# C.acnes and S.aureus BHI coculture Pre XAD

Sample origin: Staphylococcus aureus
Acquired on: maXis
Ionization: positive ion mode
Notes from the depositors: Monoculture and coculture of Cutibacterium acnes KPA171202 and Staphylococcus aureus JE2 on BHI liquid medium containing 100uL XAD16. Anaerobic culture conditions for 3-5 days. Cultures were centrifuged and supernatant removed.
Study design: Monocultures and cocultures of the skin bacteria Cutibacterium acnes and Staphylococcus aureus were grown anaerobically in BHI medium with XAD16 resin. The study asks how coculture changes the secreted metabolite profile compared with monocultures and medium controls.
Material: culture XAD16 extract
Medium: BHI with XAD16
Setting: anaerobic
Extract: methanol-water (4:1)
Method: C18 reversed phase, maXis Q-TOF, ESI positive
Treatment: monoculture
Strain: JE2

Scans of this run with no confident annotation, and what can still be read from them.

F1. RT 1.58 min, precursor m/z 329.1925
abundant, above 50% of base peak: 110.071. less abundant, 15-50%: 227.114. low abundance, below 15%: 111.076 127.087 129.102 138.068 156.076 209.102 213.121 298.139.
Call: Tentative composition C13H25N6O4+. A better scan would help confirm this. (p = 0.70)

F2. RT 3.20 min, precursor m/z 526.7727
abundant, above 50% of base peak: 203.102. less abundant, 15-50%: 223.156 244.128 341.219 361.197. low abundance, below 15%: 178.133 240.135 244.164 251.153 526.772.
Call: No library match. No confident formula.

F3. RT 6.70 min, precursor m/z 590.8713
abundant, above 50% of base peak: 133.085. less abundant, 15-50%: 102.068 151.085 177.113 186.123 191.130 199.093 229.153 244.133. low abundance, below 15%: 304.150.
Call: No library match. No confident formula.
